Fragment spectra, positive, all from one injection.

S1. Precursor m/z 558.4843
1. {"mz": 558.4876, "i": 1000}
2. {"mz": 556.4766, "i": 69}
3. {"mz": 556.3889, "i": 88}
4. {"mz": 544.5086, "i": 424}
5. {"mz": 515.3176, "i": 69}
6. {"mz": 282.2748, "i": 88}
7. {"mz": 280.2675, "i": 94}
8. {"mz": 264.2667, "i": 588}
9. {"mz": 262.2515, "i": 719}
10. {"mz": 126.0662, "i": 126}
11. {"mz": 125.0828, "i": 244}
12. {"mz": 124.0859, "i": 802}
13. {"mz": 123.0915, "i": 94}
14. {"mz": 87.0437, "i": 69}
A weak lead: Cer 34:2;O2, C34H65NO3, [M+Na]+. This ion alone may not settle the call. Confidence 0.69. Elutes at 9.4 min.
Peaks:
- m/z 558.4876 C34H65NNaO3+ (precursor)
- m/z 282.2748 C18H36NO+
- m/z 87.0437 C4H7O2+

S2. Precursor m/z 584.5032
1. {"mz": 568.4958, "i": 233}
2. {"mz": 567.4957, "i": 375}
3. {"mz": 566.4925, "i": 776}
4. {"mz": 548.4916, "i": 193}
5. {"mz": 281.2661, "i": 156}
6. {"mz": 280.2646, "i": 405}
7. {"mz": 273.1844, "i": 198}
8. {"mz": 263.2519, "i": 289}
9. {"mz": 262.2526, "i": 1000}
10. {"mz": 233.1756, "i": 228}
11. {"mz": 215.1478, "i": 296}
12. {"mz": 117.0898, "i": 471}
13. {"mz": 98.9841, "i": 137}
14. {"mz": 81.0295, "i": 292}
A weak lead: Cer 38:6;O2, C38H65NO3, [M+H]+. Confidence 0.58. Elutes at 9.0 min.
Peaks:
- m/z 566.4925 C38H64NO2+ loss of H2O
- m/z 280.2646 C18H34NO+
- m/z 273.1844 C18H25O2+
- m/z 262.2526 C18H32N+
- m/z 117.0898 C6H13O2+

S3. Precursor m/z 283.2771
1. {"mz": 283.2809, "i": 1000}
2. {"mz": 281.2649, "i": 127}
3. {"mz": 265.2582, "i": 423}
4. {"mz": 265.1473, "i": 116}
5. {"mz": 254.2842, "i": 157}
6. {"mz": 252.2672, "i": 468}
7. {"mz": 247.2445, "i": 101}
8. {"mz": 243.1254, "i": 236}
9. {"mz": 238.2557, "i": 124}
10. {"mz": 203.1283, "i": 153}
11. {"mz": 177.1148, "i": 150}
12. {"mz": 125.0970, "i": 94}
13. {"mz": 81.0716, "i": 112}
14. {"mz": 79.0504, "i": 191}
Precursor loses CH3NO to 238.2557. Fragments with one fitting formula: 125.0970 C8H13O+. Formula: undetermined. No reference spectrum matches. Elutes at 5.8 min.

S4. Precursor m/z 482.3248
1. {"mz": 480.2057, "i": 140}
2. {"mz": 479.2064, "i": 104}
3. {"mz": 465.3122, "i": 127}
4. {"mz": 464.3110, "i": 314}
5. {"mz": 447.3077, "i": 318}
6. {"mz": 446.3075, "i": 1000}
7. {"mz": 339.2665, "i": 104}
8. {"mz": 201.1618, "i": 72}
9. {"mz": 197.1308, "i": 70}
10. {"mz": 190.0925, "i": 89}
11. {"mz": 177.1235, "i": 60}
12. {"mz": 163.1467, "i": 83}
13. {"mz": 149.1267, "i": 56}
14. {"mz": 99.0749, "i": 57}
Precursor loses H2O to 464.3110. Fragments with one fitting formula: 149.1267 C6H17N2O2+. Formula: undetermined. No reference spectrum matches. Elutes at 4.9 min.

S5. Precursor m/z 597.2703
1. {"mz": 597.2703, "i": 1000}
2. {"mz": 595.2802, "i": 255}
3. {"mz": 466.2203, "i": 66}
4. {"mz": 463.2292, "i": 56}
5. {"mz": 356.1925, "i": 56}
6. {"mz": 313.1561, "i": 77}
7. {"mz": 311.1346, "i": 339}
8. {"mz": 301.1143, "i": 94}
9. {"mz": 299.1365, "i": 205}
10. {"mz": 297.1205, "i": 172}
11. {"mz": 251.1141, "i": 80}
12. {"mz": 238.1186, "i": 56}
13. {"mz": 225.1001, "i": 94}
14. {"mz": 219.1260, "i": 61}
Best ion formula, uncertain: C34H37N4O6+. This scan alone may not settle the call. Confidence 0.73. Elutes at 5.4 min.
Peaks:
- m/z 597.2703 C34H37N4O6+ (precursor)
- m/z 466.2203 C27H32NO6+ loss of C7H5N3
- m/z 463.2292 C26H31N4O4+ loss of C8H6O2
- m/z 313.1561 C23H21O+
- m/z 299.1365 C17H19N2O3+
- m/z 225.1001 C14H13N2O+

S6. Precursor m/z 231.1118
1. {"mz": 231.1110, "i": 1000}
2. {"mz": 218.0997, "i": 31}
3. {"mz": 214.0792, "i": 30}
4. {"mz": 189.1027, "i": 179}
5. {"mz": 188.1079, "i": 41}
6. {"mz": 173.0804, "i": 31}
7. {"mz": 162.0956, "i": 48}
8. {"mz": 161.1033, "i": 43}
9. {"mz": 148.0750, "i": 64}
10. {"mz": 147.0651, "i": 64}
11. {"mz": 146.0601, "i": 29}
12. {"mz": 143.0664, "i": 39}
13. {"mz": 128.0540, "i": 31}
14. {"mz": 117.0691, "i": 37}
Ion C13H15N2O2+, likely [M+H]+ of C13H14N2O2; structure open. Elutes at 4.7 min.

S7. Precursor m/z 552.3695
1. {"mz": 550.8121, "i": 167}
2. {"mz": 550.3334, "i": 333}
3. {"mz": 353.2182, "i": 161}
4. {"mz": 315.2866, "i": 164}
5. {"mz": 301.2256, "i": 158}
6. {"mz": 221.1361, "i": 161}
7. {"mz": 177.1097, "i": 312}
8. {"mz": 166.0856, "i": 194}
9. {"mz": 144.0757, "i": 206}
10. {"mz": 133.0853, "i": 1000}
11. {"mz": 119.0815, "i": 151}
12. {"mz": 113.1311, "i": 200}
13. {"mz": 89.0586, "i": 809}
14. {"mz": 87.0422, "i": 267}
Fragments with one fitting formula: 113.1311 C8H17+, 89.0586 C4H9O2+, 87.0422 C4H7O2+. Possible markers: 89.0586 (polyethylene glycol unit). Formula: undetermined. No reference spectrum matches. Elutes at 6.7 min.

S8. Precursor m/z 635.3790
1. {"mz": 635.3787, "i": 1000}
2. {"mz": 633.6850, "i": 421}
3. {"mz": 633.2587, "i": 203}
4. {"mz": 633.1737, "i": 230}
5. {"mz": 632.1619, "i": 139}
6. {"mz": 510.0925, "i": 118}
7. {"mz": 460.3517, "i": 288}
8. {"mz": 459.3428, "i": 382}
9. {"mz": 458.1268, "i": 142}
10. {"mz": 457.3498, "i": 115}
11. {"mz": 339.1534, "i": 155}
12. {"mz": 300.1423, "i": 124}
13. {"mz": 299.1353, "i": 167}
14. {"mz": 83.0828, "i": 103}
Best ion formula, uncertain: C33H56NaO10+. This ion alone may not settle the call. Elutes at 5.0 min.

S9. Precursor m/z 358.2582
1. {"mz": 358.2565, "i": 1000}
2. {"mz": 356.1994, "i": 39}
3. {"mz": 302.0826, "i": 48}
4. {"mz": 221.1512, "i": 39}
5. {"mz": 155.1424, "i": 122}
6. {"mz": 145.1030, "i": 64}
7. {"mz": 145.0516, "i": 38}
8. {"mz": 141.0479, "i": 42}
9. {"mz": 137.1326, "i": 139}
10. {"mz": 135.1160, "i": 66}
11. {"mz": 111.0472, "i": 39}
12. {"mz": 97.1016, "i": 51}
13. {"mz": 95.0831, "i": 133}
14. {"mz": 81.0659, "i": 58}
Best ion formula, uncertain: C19H36NO5+. This scan alone may not settle the call. Elutes at 4.5 min.

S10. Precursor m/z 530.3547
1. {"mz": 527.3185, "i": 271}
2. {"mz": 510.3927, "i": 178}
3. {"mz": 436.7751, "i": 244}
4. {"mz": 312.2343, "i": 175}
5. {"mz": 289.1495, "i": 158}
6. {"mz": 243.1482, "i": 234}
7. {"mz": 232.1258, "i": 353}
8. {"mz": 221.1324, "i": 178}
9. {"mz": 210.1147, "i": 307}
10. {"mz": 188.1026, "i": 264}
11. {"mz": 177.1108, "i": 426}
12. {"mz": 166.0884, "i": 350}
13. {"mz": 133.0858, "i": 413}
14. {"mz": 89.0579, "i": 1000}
Fragments with one fitting formula: 89.0579 C4H9O2+. Possible markers: 89.0579 (polyethylene glycol unit). Formula: undetermined. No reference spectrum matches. Elutes at 6.7 min.

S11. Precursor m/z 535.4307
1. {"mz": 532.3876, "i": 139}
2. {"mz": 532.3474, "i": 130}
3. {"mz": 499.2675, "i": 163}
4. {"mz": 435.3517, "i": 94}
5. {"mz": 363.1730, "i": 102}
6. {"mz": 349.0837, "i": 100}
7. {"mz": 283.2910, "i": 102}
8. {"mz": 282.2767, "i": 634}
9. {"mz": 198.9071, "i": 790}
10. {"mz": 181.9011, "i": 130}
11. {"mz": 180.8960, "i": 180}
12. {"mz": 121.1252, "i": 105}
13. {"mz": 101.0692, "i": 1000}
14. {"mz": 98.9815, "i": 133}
Fragments with one fitting formula: 101.0692 C4H9N2O+. Formula: undetermined. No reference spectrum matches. Elutes at 8.8 min.

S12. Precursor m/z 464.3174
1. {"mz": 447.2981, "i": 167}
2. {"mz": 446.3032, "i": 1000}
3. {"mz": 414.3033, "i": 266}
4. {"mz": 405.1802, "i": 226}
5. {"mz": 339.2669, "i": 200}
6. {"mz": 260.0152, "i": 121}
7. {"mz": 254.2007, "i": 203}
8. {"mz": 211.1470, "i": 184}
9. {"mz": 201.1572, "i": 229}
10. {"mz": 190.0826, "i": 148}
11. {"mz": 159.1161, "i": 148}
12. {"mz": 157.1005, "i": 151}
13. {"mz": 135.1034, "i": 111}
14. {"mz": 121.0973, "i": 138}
Precursor loses H2O to 446.3032. Fragments with one fitting formula: 159.1161 C12H15+, 157.1005 C12H13+. Formula: undetermined. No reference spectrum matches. Elutes at 4.9 min.

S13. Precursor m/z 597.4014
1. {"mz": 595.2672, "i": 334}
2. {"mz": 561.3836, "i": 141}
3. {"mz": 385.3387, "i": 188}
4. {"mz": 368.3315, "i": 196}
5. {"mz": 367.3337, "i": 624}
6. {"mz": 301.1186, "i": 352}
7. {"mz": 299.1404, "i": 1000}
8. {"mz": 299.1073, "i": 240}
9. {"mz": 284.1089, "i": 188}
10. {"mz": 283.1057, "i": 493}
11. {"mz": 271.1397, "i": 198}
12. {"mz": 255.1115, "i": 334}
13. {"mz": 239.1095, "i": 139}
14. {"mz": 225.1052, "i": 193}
Best ion formula, uncertain: C33H57O9+. This ion alone may not settle the call. Confidence 0.54. Elutes at 5.4 min.
Peaks:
- m/z 367.3337 C27H43+
- m/z 301.1186 C21H17O2+
- m/z 299.1404 C22H19O+
- m/z 271.1397 C10H23O8+
- m/z 239.1095 C9H19O7+

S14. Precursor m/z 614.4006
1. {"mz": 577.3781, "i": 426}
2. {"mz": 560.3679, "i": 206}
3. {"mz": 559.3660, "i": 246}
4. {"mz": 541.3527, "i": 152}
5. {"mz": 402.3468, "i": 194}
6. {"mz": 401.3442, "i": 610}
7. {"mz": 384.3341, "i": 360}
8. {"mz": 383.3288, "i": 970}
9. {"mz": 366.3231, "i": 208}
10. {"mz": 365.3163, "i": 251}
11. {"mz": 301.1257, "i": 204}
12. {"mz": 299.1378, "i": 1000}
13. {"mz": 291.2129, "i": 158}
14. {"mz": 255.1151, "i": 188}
Precursor loses 3 H2O to 560.3679. Ranked ion formulas (unconfirmed): C29H61NO10P+, score 0.11. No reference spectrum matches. Elutes at 5.0 min.

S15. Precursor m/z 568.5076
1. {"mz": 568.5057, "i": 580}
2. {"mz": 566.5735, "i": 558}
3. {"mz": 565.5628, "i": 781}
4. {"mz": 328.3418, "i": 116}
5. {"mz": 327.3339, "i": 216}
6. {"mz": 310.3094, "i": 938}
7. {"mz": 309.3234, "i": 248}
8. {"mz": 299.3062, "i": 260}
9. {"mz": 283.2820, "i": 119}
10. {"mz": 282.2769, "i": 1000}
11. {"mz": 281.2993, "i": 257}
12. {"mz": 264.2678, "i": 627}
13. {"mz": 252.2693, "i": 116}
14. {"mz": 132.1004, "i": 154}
Best ion formula, uncertain: C38H66NO2+. Confidence 0.76. Elutes at 9.4 min.
Peaks:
- m/z 568.5057 C38H66NO2+ (precursor)
- m/z 310.3094 C20H40NO+
- m/z 282.2769 C18H36NO+
- m/z 264.2678 C18H34N+
- m/z 252.2693 C17H34N+
- m/z 132.1004 C6H14NO2+

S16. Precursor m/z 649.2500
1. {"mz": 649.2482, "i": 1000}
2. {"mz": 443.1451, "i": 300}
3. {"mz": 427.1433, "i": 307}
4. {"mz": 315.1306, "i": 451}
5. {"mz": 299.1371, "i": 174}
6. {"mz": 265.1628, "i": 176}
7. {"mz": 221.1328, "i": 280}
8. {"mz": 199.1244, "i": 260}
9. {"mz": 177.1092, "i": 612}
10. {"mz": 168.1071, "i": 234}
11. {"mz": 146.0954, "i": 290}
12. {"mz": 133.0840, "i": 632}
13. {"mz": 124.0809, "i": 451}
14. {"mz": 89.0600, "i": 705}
Best ion formula, uncertain: C36H38N2NaO8+. The call may need more than this one scan. Confidence 0.58. Elutes at 4.4 min.
Peaks:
- m/z 649.2482 C36H38N2NaO8+ (precursor)
- m/z 265.1628 C12H25O6+
- m/z 221.1328 C17H17+
- m/z 146.0954 C10H12N+
Structure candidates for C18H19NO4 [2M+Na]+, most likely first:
- Coumarin 314, CCOC(=O)c1cc2cc3c4c(c2oc1=O)CCCN4CCC3, p=0.30
- not listed, p=0.70

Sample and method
Organism: Homo sapiens
Mass spectrometer: maXis impact HD
Study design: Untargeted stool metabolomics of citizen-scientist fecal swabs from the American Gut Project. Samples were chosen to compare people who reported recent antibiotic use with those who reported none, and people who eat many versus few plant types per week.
Extract: 90% ethanol-water
Method: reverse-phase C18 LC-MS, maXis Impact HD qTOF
Material: stool (fecal swab)
Data set: American Gut Phase 1 - Metabolomics
Tags: human, stool, fecal, metabolome
